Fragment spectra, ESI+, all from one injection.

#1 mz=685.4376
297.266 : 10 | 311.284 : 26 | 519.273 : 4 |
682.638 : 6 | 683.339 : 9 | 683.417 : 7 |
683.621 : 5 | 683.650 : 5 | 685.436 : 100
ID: Composition C42H63NaO4P+; not identified further. This ion alone may not settle the call. Retention time: 7.9 min.

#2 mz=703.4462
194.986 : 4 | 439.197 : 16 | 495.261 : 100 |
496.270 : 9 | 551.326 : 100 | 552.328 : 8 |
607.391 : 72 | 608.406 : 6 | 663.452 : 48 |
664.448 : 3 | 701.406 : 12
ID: Ion formula probably C42H65NaO5P+. Confidence 0.87. Retention time: 8.4 min.

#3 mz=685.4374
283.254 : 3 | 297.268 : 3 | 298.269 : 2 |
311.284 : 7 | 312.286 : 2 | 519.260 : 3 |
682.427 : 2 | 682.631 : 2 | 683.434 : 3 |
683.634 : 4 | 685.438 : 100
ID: Composition C42H63NaO4P+; not identified further. This ion alone may not settle the call. Retention time: 8.2 min.

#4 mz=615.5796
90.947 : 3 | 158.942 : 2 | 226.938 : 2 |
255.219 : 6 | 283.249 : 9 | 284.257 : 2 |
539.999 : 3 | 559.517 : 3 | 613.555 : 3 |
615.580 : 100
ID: Mass differences fit C4H8 to 559.517. Ion formula probably C38H76N2NaO2+. A better scan would help confirm this. Retention time: 8.8 min.

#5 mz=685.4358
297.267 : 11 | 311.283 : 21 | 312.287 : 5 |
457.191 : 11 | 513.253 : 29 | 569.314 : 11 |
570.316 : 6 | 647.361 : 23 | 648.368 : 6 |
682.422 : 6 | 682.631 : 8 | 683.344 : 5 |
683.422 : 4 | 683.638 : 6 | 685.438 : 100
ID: [M+Na]+ of C42H63O4P; a weak lead is Tris(2,4-di-tert-butylphenyl)phosphate, CC(C)(C)c1ccc(OP(=O)(Oc2ccc(C(C)(C)C)cc2C(C)(C)C)Oc2ccc(C(C)(C)C)cc2C(C)(C)C)c(C(C)(C)C)c1 or something close to it. Class: Organic phosphoric acids and derivatives. This ion alone may not settle the call. Confidence 0.62. Retention time: 7.8 min.

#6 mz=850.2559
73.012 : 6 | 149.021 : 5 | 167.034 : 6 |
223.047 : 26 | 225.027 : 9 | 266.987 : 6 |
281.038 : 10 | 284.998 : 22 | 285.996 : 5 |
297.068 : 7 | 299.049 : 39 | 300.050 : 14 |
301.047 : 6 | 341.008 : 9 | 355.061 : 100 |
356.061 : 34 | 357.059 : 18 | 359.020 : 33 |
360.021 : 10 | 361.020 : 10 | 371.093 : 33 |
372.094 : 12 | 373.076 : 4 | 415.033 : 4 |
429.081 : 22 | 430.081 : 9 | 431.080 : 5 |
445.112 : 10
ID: Ion formula probably C42H44NO18+. This ion alone may not settle the call. Confidence 0.78. Retention time: 7.7 min.

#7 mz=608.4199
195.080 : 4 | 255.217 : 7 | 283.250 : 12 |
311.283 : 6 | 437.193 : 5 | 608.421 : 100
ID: Ion formula probably C31H64NO6P2+. A better scan would help confirm this. Confidence 0.79. Retention time: 7.9 min.

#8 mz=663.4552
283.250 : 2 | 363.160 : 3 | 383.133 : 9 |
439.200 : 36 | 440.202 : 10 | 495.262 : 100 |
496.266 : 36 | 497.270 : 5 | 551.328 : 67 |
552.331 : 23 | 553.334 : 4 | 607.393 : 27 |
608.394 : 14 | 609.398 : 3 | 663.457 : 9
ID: Mass differences fit C4H8 to 607.393. Composition C42H64O4P+; not identified further. A better scan would help confirm this. Retention time: 8.3 min.

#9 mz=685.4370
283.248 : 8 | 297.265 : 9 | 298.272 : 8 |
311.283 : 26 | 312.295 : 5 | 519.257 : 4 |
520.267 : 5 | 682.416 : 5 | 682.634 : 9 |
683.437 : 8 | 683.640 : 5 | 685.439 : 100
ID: Ion formula probably C42H63NaO4P+. This ion alone may not settle the call. Retention time: 8.1 min.

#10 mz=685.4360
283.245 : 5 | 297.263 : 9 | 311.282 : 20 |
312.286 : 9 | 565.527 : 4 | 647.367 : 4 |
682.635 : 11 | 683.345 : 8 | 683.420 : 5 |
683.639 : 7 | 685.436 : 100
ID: Composition C42H63NaO4P+; not identified further. This ion alone may not settle the call. Retention time: 7.9 min.

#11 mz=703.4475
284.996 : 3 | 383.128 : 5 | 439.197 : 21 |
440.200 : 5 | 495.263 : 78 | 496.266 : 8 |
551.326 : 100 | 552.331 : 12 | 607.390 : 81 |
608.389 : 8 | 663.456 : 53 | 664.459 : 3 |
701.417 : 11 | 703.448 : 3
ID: Ion formula probably C42H65NaO5P+. Confidence 0.87. Retention time: 8.4 min.

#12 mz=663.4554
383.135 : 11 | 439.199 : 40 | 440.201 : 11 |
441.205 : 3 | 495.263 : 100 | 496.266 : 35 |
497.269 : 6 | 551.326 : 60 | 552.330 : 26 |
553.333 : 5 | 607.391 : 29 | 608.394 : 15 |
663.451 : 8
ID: Mass differences fit C4H8 to 607.391. Composition C42H64O4P+; not identified further. A better scan would help confirm this. Retention time: 8.3 min.

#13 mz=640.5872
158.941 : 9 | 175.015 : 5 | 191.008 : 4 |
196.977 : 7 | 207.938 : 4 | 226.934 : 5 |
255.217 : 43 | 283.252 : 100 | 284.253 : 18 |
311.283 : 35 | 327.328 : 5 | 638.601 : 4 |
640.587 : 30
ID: Ion formula probably C39H78NO5+. Retention time: 8.8 min.

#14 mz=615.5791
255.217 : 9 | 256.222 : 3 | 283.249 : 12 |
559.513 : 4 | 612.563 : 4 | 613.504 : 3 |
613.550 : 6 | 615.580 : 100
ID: Ion formula probably C38H76N2NaO2+. A better scan would help confirm this. Retention time: 8.8 min.

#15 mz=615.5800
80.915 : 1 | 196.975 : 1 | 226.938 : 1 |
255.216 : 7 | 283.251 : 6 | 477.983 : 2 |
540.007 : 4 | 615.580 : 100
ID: Ion formula probably C38H76N2NaO2+. A better scan would help confirm this. Retention time: 8.9 min.

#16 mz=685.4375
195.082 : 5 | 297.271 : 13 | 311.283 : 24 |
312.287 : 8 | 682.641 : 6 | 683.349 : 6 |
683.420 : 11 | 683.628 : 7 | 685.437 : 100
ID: Ion formula probably C42H63NaO4P+. This ion alone may not settle the call. Retention time: 8.1 min.

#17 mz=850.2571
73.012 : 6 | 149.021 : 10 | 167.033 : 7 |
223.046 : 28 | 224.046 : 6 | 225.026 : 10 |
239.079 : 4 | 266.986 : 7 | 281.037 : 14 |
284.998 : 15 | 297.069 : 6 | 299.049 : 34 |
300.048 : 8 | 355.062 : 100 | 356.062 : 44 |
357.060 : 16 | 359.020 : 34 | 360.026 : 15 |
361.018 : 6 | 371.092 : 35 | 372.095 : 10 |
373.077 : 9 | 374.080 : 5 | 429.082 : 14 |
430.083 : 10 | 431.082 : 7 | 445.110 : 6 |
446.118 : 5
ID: Ion formula probably C42H44NO18+. This ion alone may not settle the call. Confidence 0.78. Retention time: 7.7 min.

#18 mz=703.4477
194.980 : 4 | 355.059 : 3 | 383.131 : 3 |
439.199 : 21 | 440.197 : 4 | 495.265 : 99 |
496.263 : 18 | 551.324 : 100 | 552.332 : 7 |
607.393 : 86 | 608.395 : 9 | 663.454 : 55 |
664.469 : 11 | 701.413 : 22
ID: Ion formula probably C42H65NaO5P+. Confidence 0.87. Retention time: 8.5 min.

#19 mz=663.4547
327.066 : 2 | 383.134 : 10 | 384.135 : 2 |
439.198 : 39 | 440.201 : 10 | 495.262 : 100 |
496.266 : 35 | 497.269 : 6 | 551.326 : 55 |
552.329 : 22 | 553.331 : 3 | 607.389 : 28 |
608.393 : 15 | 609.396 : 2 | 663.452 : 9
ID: Composition C42H64O4P+; not identified further. A better scan would help confirm this. Retention time: 8.3 min.

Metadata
Species: Staphylococcus sp.
Acquired on: impact HD
Run details: material: culture extract of skin isolate; setting: human skin isolate; extract: SPE HLB, 100% MeOH elution; medium: TSB
Project: Human Skin Microbiome Isolates
Accession: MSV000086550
